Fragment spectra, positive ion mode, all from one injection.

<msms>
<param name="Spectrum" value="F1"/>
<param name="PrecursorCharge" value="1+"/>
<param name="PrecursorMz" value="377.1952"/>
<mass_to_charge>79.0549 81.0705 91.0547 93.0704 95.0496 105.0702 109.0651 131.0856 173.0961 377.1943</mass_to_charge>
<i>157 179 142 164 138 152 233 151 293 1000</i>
<label>"C6H7+" "C6H9+" "C7H7+" "C7H9+" "C6H7O+" "C8H9+" "C7H9O+" "C10H11+" "C12H13O+" "precursor"</label>
</msms>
Ion C21H29O6+, likely [M+H]+ of C21H28O6; structure open. RT 7.3 min.

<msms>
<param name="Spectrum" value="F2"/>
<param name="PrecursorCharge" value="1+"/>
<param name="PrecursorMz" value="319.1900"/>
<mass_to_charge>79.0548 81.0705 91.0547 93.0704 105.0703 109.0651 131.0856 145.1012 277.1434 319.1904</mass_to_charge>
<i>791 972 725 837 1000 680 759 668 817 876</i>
<label>"C6H7+" "C6H9+" "C7H7+" "C7H9+" "C8H9+" "C7H9O+" "C10H11+" "C11H13+" "C16H21O4+ (C3H6 lost)" "precursor"</label>
</msms>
A weak lead: FA 18:6;O2 methyl ester, C19H26O4, [M+H]+. RT 7.5 min.

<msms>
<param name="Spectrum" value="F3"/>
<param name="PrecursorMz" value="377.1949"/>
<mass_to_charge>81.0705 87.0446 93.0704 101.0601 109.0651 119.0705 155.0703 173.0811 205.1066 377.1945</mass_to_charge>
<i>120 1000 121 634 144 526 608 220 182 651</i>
<label>"C6H9+" "C4H7O2+" "C7H9+" "C5H9O2+" "C7H9O+" "C5H11O3+" "C8H11O3+" "C8H13O4+" "C9H17O5+" "precursor"</label>
</msms>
Ion formula probably C21H29O6+. RT 7.5 min.

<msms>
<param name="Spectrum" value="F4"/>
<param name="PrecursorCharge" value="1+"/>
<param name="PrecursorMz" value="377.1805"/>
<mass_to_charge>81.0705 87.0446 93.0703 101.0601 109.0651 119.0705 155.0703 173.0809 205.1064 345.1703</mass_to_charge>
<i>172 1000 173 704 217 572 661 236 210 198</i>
<label>"C6H9+" "C4H7O2+" "C7H9+" "C5H9O2+" "C7H9O+" "C5H11O3+" "C8H11O3+" "C8H13O4+" "C9H17O5+" ""</label>
</msms>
Ion C17H29O9+, likely [M+H]+ of C17H28O9; structure open. RT 7.5 min.
Candidates for C17H28O9 [M+H]+, with the chance of each: COC(=O)CC(C)OC(=O)CC(C)OC(=O)CC(C)OC(=O)CC(C)O (in silico), p=0.06; COC(C)CC(=O)OC(C)CC(=O)OC(C)CC(=O)OC(C)CC(=O)O (in silico), p=0.04; none of these, p=0.90

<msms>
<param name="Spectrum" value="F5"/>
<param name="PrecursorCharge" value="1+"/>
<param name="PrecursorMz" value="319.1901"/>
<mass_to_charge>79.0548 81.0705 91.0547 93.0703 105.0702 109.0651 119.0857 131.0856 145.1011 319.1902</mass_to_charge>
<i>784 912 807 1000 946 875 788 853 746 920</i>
<label>"C6H7+" "C6H9+" "C7H7+" "C7H9+" "C8H9+" "C7H9O+" "C9H11+" "C10H11+" "C11H13+" "precursor"</label>
</msms>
Ion C19H27O4+, likely [M+H]+ of C19H26O4; structure open. RT 7.6 min.

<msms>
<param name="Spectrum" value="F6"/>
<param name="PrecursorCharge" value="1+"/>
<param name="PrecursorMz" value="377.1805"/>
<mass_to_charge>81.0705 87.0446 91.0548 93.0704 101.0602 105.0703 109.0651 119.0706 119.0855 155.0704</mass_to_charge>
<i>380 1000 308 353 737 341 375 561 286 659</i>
<label>"C6H9+" "C4H7O2+" "C7H7+" "C7H9+" "C5H9O2+" "C8H9+" "C7H9O+" "C5H11O3+" "C9H11+" "C8H11O3+"</label>
</msms>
Ion C17H29O9+, likely [M+H]+ of C17H28O9; structure open. RT 7.7 min.
Candidates for C17H28O9 [M+H]+, with the chance of each: COC(=O)CC(C)OC(=O)CC(C)OC(=O)CC(C)OC(=O)CC(C)O (in silico), p=0.06; COC(C)CC(=O)OC(C)CC(=O)OC(C)CC(=O)OC(C)CC(=O)O (in silico), p=0.04; none of these, p=0.90

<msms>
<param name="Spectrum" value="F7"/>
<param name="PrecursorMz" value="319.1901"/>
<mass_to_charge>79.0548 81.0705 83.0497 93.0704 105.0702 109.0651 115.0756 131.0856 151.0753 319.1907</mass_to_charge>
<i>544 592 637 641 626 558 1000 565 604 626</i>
<label>"C6H7+" "C6H9+" "C5H7O+" "C7H9+" "C8H9+" "C7H9O+" "C6H11O2+" "C10H11+" "C9H11O2+" "precursor"</label>
</msms>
A weak lead: FA 18:6;O2 methyl ester, C19H26O4, [M+H]+. RT 7.7 min.

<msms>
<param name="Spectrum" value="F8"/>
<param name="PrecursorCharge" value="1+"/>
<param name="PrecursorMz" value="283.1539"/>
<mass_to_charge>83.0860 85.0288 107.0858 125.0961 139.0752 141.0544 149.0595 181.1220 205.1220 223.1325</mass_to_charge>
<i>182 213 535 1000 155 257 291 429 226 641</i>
<label>"C6H11+" "C4H5O2+" "C8H11+" "C8H13O+" "C8H11O2+" "C7H9O3+" "C9H9O2+" "C11H17O2+" "C13H17O2+ (C2H6O3 lost)" "C13H19O3+ (C2H4O2 lost)"</label>
</msms>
Ion C15H23O5+, likely [M+H]+ of C15H22O5; structure open. RT 7.8 min.

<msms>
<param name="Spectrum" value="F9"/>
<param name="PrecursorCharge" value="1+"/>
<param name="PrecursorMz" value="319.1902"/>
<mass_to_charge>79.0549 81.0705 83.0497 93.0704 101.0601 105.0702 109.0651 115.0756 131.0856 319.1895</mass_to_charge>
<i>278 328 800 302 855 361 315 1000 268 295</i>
<label>"C6H7+" "C6H9+" "C5H7O+" "C7H9+" "C5H9O2+" "C8H9+" "C7H9O+" "C6H11O2+" "C10H11+" "precursor"</label>
</msms>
A weak lead: FA 18:6;O2 methyl ester, C19H26O4, [M+H]+. RT 7.8 min.

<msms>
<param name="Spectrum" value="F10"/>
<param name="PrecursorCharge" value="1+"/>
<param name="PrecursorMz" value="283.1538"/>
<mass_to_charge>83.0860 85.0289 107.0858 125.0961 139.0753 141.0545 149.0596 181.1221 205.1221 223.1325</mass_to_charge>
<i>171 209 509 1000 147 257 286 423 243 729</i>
<label>"C6H11+" "C4H5O2+" "C8H11+" "C8H13O+" "C8H11O2+" "C7H9O3+" "C9H9O2+" "C11H17O2+" "C13H17O2+ (C2H6O3 lost)" "C13H19O3+ (C2H4O2 lost)"</label>
</msms>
Ion C15H23O5+, likely [M+H]+ of C15H22O5; structure open. RT 7.9 min.

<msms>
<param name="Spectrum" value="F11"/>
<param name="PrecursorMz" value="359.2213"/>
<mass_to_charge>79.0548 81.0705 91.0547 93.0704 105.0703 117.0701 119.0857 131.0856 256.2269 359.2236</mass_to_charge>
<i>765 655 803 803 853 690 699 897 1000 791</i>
<label>"C6H7+" "C6H9+" "C7H7+" "C7H9+" "C8H9+" "C9H9+" "C9H11+" "C10H11+" "" "precursor"</label>
</msms>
Ion C22H31O4+, likely [M+H]+ of C22H30O4; structure open. RT 7.9 min.
Candidates for C22H30O4 [M+H]+, with the chance of each: Canrenoic acid, CC12CCC(=O)C=C1C=CC1C2CCC2(C)C1CCC2(O)CCC(=O)O, p=0.24; 13-epi-13-J4-NeuroP, CCC1C(=O)C=CC1C=CC(O)CC=CCC=CCC=CCCC(=O)O, p=0.04; none of these, p=0.72

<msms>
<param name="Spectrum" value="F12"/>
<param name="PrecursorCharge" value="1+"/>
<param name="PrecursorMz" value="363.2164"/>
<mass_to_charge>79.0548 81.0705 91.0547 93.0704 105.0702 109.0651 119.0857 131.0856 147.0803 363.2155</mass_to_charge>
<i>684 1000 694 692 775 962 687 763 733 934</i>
<label>"C6H7+" "C6H9+" "C7H7+" "C7H9+" "C8H9+" "C7H9O+" "C9H11+" "C10H11+" "C10H11O+" "precursor"</label>
</msms>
Ion C21H31O5+, likely [M+H]+ of C21H30O5; structure open. RT 7.9 min.

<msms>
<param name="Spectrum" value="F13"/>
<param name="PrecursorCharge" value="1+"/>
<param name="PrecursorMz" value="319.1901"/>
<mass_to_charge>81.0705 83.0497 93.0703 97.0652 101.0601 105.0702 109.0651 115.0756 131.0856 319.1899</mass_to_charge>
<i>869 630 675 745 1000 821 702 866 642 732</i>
<label>"C6H9+" "C5H7O+" "C7H9+" "C6H9O+" "C5H9O2+" "C8H9+" "C7H9O+" "C6H11O2+" "C10H11+" "precursor"</label>
</msms>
A weak lead: FA 18:6;O2 methyl ester, C19H26O4, [M+H]+. RT 7.9 min.

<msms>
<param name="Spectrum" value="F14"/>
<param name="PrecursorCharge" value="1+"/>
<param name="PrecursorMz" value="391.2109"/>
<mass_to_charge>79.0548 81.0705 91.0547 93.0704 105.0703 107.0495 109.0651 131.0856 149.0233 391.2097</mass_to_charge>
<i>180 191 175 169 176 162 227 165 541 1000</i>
<label>"C6H7+" "C6H9+" "C7H7+" "C7H9+" "C8H9+" "C7H7O+" "C7H9O+" "C10H11+" "C8H5O3+" "precursor"</label>
</msms>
Ion formula probably C22H31O6+. This scan alone may not settle the call. RT 7.9 min.
Candidates for C22H30O6 [M+H]+, with the chance of each: denticulatolide, C=C1C(=O)OC2C=C(C)CCC(OC(C)=O)C3(C)CCC(OO3)C(C)=CCC12, p=0.10; C=C1C(=O)C23CC1CCC2C1(COC3=O)C(OC(C)=O)CCC(C)(C)C1CO, p=0.10; CC(=O)OCC1(C)C(OO)C(=O)CC2(C)C3CCc4cocc4C3(C)CCC12, p=0.03; none of these, p=0.77

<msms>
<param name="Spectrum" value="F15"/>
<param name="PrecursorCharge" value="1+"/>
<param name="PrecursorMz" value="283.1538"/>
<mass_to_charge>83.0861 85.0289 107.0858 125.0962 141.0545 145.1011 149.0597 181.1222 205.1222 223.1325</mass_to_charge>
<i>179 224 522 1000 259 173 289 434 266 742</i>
<label>"C6H11+" "C4H5O2+" "C8H11+" "C8H13O+" "C7H9O3+" "C11H13+" "C9H9O2+" "C11H17O2+" "C13H17O2+ (C2H6O3 lost)" "C13H19O3+ (C2H4O2 lost)"</label>
</msms>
Ion C15H23O5+, likely [M+H]+ of C15H22O5; structure open. RT 8.0 min.

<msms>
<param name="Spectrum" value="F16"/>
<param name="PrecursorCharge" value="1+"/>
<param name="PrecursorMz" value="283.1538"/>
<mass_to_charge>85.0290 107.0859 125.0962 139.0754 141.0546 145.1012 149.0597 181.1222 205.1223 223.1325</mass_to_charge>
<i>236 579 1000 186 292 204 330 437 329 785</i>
<label>"C4H5O2+" "C8H11+" "C8H13O+" "C8H11O2+" "C7H9O3+" "C11H13+" "C9H9O2+" "C11H17O2+" "C13H17O2+ (C2H6O3 lost)" "C13H19O3+ (C2H4O2 lost)"</label>
</msms>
Ion C15H23O5+, likely [M+H]+ of C15H22O5; structure open. RT 8.1 min.

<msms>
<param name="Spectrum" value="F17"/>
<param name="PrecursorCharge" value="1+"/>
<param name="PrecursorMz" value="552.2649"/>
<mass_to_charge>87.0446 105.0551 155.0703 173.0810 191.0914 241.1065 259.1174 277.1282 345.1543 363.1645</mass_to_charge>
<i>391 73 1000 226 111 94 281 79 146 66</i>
<label>"C4H7O2+" "C4H9O3+" "C8H11O3+" "C8H13O4+" "C8H15O5+" "C12H17O5+" "C12H19O6+" "C12H21O7+" "C16H25O8+" "C16H27O9+"</label>
</msms>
Likely CC(O)CC(=O)OC(C)CC(=O)OC(C)CC(=O)OC(C)CC(=O)OC(C)CC(=O)OC(C)CC(=O)O (C24H38O13, [M+NH4]+). Likely class: Carboxylic acids and derivatives. RT 8.1 min.
Candidates for C24H38O13 [M+NH4]+, with the chance of each: CC(O)CC(=O)OC(C)CC(=O)OC(C)CC(=O)OC(C)CC(=O)OC(C)CC(=O)OC(C)CC(=O)O, p=0.75; none of these, p=0.25

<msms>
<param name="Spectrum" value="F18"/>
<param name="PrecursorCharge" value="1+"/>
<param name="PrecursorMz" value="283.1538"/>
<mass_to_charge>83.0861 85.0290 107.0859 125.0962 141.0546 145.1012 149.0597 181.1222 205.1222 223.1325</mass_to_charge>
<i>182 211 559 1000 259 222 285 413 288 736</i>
<label>"C6H11+" "C4H5O2+" "C8H11+" "C8H13O+" "C7H9O3+" "C11H13+" "C9H9O2+" "C11H17O2+" "C13H17O2+ (C2H6O3 lost)" "C13H19O3+ (C2H4O2 lost)"</label>
</msms>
Ion C15H23O5+, likely [M+H]+ of C15H22O5; structure open. RT 8.2 min.

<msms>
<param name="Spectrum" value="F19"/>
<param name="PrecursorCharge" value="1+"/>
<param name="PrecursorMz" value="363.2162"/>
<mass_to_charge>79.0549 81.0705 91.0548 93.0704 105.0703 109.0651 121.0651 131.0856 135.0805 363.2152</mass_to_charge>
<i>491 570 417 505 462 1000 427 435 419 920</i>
<label>"C6H7+" "C6H9+" "C7H7+" "C7H9+" "C8H9+" "C7H9O+" "C8H9O+" "C10H11+" "C9H11O+" "precursor"</label>
</msms>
Ion C21H31O5+, likely [M+H]+ of C21H30O5; structure open. RT 8.2 min.

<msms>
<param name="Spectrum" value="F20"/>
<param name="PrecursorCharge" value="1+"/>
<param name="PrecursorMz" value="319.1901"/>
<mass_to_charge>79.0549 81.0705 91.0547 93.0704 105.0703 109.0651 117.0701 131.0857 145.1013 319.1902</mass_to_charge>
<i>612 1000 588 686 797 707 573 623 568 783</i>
<label>"C6H7+" "C6H9+" "C7H7+" "C7H9+" "C8H9+" "C7H9O+" "C9H9+" "C10H11+" "C11H13+" "precursor"</label>
</msms>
A weak lead: FA 18:6;O2 methyl ester, C19H26O4, [M+H]+. RT 8.2 min.

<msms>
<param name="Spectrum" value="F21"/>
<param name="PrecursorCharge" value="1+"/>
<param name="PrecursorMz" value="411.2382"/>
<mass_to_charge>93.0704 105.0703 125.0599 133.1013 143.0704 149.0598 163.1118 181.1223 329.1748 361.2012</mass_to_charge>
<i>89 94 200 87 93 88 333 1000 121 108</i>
<label>"C7H9+" "C8H9+" "C7H9O2+" "C10H13+" "C7H11O3+" "C9H9O2+" "C11H15O+" "C11H17O2+" "C20H25O4+ (C2H10O3 lost)" "C21H29O5+ (CH6O2 lost)"</label>
</msms>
Ion C22H35O7+, likely [M+H]+ of C22H34O7; structure open. RT 8.2 min.

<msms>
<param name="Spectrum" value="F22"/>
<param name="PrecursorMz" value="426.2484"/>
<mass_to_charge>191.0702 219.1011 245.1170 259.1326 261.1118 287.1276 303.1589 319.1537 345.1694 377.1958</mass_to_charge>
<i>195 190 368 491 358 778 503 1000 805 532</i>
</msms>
Ion C22H36NO7+, likely [M+NH4]+ of C22H32O7; structure open. Some main peaks are unassigned, so the spectrum may be mixed. RT 8.3 min.

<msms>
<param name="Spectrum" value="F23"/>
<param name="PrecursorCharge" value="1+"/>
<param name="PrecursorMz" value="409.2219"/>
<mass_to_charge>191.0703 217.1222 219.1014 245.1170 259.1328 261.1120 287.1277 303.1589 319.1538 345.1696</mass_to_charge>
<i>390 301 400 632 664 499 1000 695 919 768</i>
<label>"C11H11O3+" "C14H17O2+" "C13H15O3+" "C15H17O3+" "C16H19O3+" "C15H17O4+" "" "C18H23O4+" "C18H23O5+ (C4H10O2 lost)" "C20H25O5+ (C2H8O2 lost)"</label>
</msms>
Ion formula probably C22H33O7+. RT 8.3 min.

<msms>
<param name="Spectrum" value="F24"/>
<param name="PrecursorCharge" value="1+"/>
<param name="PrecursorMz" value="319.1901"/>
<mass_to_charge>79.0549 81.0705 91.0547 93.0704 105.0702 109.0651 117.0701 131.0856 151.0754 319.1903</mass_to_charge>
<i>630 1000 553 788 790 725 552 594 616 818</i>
<label>"C6H7+" "C6H9+" "C7H7+" "C7H9+" "C8H9+" "C7H9O+" "C9H9+" "C10H11+" "C9H11O2+" "precursor"</label>
</msms>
Ion C19H27O4+, likely [M+H]+ of C19H26O4; structure open. RT 8.4 min.

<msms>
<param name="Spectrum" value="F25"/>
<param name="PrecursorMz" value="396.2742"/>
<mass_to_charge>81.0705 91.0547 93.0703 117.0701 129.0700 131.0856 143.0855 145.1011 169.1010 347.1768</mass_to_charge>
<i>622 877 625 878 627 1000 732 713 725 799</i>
<label>"C6H9+" "C7H7+" "C7H9+" "C9H9+" "C10H9+" "C10H11+" "C11H11+" "C11H13+" "C13H13+" ""</label>
</msms>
Ion C22H38NO5+, likely [M+NH4]+ of C22H34O5; structure open. RT 8.4 min.

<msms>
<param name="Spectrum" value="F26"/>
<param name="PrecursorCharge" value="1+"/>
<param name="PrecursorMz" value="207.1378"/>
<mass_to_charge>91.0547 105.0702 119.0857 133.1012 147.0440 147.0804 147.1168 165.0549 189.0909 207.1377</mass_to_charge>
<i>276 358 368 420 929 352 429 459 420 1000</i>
<label>"C7H7+" "C8H9+" "C9H11+ (C4H8O2 lost)" "C10H13+ (C3H6O2 lost)" "" "C10H11O+ (C3H8O lost)" "C11H15+ (C2H4O2 lost)" "" "" "precursor"</label>
</msms>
Composition C13H19O2+; not identified further. RT 8.4 min.

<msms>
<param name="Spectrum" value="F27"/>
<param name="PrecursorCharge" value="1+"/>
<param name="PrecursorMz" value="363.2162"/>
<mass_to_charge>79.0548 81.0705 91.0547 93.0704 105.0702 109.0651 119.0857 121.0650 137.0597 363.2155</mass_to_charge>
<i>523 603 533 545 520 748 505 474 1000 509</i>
<label>"C6H7+" "C6H9+" "C7H7+" "C7H9+" "C8H9+" "C7H9O+" "C9H11+" "C8H9O+" "C8H9O2+" "precursor"</label>
</msms>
Ion C21H31O5+, likely [M+H]+ of C21H30O5; structure open. RT 8.4 min.

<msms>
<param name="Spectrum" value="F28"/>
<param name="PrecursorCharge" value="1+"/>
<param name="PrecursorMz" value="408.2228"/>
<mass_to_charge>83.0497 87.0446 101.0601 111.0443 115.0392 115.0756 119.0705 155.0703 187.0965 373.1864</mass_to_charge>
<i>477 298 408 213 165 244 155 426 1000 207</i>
<label>"C5H7O+" "C4H7O2+" "C5H9O2+" "C6H7O2+" "C5H7O3+" "C6H11O2+" "C5H11O3+" "C8H11O3+" "C9H15O4+" "C18H29O8+ (H2O + NH3 lost)"</label>
</msms>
Ion C18H34NO9+, likely [M+NH4]+ of C18H30O9; structure open. RT 8.4 min.

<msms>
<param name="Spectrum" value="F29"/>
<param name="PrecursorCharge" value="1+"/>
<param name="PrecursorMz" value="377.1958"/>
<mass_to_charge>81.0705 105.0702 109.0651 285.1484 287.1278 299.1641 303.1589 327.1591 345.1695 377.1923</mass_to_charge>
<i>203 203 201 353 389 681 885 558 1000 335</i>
<label>"C6H9+" "C8H9+" "C7H9O+" "C18H21O3+ (C3H8O3 lost)" "C17H19O4+ (C4H10O2 lost)" "C19H23O3+ (C2H6O3 lost)" "C18H23O4+ (C3H6O2 lost)" "C20H23O4+ (CH6O2 lost)" "C20H25O5+ (CH4O lost)" "precursor"</label>
</msms>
Ion C21H29O6+, likely [M+H]+ of C21H28O6; structure open. RT 8.5 min.

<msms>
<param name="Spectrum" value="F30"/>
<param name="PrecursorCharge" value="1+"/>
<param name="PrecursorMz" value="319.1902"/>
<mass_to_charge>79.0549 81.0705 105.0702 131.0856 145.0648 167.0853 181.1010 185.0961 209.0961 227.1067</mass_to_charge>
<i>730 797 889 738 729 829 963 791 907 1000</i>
<label>"C6H7+" "C6H9+" "C8H9+" "C10H11+" "C10H9O+" "C13H11+" "" "C13H13O+" "" ""</label>
</msms>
Composition C19H27O4+; not identified further. RT 8.6 min.

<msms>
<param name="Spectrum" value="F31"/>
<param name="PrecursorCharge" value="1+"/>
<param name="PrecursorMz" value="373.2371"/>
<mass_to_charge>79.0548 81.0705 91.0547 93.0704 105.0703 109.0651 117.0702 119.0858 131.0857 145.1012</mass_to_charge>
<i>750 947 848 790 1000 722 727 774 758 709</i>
<label>"C6H7+" "C6H9+" "C7H7+" "C7H9+" "C8H9+" "C7H9O+" "C9H9+" "C9H11+" "C10H11+" "C11H13+"</label>
</msms>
[M+H]+ of C23H32O4; a weak lead is Prorenoate, CC12CCC(=O)C=C1C1CC1C1C2CCC2(C)C1CCC2(O)CCC(=O)O or something close to it. RT 8.6 min.
Candidates for C23H32O4 [M+H]+, with the chance of each: Prorenoate, CC12CCC(=O)C=C1C1CC1C1C2CCC2(C)C1CCC2(O)CCC(=O)O, p=0.16; CCC=CCC(O)C=CC=CCC=CC=CC(C=O)CC=CCCOC=O, p=0.06; none of these, p=0.78

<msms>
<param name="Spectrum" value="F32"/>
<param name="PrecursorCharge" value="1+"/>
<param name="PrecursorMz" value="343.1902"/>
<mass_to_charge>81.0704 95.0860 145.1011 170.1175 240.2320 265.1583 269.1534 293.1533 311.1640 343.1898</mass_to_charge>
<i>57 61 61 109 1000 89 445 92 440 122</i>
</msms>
Ion formula probably C21H27O4+. Some main peaks are unassigned, so the spectrum may be mixed. RT 8.6 min.

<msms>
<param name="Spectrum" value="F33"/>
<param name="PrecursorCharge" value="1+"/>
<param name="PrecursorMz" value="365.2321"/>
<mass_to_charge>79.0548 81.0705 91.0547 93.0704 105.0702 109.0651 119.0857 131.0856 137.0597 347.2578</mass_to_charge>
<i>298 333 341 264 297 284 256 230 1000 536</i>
<label>"C6H7+" "C6H9+" "C7H7+" "C7H9+" "C8H9+" "C7H9O+" "C9H11+" "C10H11+" "C8H9O2+" ""</label>
</msms>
Ion C21H33O5+, likely [M+H]+ of C21H32O5; structure open. RT 8.6 min.

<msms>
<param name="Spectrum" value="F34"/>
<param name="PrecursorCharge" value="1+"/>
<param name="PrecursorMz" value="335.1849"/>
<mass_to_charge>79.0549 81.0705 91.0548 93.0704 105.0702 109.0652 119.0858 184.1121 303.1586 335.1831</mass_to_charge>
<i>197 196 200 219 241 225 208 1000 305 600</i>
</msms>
Mass differences fit CH4O to 303.1586. By mass alone: 119.0858 C9H11+, 109.0652 C7H9O+, 105.0702 C8H9+, 93.0704 C7H9+, 91.0548 C7H7+. Possible markers: 91.0548 (benzyl or tropylium). RT 8.6 min.

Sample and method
Source given for the study: environmental samples
MS platform: Q Exactive
Run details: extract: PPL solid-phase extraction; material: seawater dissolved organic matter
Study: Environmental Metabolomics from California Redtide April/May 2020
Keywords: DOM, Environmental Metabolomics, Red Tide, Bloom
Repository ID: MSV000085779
